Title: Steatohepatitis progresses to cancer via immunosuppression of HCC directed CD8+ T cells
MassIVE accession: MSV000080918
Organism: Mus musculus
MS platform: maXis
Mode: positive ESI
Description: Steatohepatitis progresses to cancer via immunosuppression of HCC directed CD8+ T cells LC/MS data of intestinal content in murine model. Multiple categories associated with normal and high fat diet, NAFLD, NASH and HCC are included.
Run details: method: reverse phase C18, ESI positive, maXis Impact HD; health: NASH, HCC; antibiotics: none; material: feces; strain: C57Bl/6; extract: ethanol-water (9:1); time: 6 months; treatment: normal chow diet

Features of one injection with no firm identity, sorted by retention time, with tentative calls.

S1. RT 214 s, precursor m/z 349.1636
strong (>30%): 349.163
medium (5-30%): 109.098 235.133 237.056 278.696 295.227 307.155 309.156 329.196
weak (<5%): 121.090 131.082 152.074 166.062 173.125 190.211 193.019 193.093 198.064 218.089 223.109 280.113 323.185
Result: Neutral losses: C2H2O to 307.155. No confident formula. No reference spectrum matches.

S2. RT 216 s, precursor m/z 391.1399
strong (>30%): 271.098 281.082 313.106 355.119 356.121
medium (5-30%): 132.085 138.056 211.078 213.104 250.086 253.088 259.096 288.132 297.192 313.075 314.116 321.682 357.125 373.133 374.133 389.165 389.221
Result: Tentative composition C20H23O8+.

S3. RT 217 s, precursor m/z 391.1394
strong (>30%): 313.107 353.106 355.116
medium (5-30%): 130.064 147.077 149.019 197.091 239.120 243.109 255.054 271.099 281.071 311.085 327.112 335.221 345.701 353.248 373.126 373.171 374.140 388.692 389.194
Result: Tentative composition C20H23O8+. This scan alone may not settle the call. Confidence 0.79.
Peak formulas, by exact mass: 271.099: C16H15O4+; 313.107: C18H17O5+; 355.116: C20H19O6+; 373.126: C20H21O7+

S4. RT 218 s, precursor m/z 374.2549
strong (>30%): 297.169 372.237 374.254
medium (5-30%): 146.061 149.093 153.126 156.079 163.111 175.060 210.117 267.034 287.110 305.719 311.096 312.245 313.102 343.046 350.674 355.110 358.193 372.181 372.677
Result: Tentative formulas, best first: C19H36NO6+ (41% of fragment height). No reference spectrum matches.

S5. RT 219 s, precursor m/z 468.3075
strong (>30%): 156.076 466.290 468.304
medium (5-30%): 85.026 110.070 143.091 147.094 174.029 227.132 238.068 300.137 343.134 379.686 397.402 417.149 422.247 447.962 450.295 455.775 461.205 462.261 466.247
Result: Tentative composition C24H42N3O6+. This scan alone may not settle the call.

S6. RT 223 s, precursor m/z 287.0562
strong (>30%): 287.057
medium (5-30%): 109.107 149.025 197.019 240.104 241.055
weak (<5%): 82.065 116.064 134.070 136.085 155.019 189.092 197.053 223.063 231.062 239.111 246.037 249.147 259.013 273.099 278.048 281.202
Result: Tentative composition C15H11O6+. This scan alone may not settle the call.

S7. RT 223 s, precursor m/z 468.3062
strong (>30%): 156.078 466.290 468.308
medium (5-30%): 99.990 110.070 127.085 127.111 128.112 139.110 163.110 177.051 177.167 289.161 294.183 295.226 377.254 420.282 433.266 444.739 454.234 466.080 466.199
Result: Tentative composition C24H42N3O6+. This scan alone may not settle the call. Confidence 0.78.
Peak formulas, by exact mass: 110.070: C5H8N3+; 127.085: C6H11N2O+; 127.111: C8H15O+; 177.051: C5H9N2O5+; 294.183: C15H24N3O3+; 295.226: C18H31O3+; 420.282: C23H38N3O4+; 433.266: C24H37N2O5+; 468.308: C24H42N3O6+ (precursor)

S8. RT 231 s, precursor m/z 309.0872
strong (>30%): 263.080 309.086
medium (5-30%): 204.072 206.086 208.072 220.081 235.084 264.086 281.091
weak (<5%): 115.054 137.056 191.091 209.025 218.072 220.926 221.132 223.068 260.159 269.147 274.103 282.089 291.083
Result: C17H13N2O4+; most likely C17H12N2O4 as [M+H]+. No structure assigned. Confidence 0.72.
Peak formulas, by exact mass: 115.054: C9H7+; 263.080: C16H11N2O2+; 281.091: C16H13N2O3+; 309.086: C17H13N2O4+ (precursor)
Ranked candidates for C17H12N2O4 [M+H]+: Flazin, O=C(O)c1cc2c([nH]c3ccccc32)c(-c2ccc(CO)o2)n1, p=47%; none of these, p=53%
